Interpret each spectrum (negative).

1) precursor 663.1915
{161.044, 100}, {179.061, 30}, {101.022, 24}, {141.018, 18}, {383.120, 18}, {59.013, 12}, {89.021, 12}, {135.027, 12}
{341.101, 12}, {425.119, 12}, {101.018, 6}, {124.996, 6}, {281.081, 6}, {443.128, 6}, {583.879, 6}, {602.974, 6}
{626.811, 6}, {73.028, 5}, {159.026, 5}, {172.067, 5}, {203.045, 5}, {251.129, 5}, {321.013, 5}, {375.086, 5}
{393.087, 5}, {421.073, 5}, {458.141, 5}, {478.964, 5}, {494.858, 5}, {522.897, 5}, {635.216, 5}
Ion formula probably C31H35O16-. Much of the strong signal is not assigned to this ion.

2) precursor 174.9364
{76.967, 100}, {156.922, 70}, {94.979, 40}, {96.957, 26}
Likely inorganic or metal-containing ion.

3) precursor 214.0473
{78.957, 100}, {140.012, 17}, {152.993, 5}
Composition C5H13NO6P-; not identified further. Much of the strong signal is not assigned to this ion.

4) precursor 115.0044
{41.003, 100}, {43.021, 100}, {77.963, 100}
Composition C4H3O4-; not identified further.
Candidates for C4H4O4 [M-H]-, with the chance of each: Fumaric acid, O=C(O)C=CC(=O)O (0.34); other (0.66)
Assigned peaks: 41.003: C2HO- (C2H2O3 lost); 43.021: C2H3O- (C2O3 lost)

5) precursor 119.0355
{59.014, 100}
Composition C4H7O4-; not identified further.
Assigned peaks: 59.014: C2H3O2- (C2H4O2 lost)

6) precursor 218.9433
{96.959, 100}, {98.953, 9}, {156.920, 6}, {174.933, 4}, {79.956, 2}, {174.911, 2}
Likely inorganic or metal-containing ion.

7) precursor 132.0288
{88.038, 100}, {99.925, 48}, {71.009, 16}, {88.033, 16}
Tentatively Aspartic acid, NC(CC(=O)O)C(=O)O (C4H7NO4, [M-H]-).

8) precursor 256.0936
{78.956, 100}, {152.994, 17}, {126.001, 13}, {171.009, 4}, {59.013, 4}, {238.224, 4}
Likely formula C8H20NO6P ([M-H]-, ion C8H19NO6P-). Much of the strong signal is not assigned to this ion.

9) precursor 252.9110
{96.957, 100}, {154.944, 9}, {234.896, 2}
Likely inorganic or metal-containing ion.

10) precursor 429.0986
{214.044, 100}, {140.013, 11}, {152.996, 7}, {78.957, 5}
Ion formula probably C10H27N2O12P2-. This ion alone may not settle the call.

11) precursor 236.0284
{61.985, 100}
Composition C5H12NNaO6P-; not identified further. This ion alone may not settle the call. Much of the strong signal is not assigned to this ion.

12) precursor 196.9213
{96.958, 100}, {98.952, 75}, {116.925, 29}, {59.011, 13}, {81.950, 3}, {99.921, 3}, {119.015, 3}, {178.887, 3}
Likely inorganic or metal-containing ion.

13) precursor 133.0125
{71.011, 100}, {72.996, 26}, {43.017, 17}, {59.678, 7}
Ion formula probably C4H5O5-. Much of the strong signal is not assigned to this ion.

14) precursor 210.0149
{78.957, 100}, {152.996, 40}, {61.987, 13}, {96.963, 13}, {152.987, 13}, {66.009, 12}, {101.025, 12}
Likely inorganic or metal-containing ion.

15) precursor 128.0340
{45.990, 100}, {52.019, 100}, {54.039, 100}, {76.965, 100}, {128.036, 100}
Ion formula probably C5H6NO3-. Much of the strong signal is not assigned to this ion.

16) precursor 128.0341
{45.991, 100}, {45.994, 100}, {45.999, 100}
Ion formula probably C5H6NO3-. Much of the strong signal is not assigned to this ion.
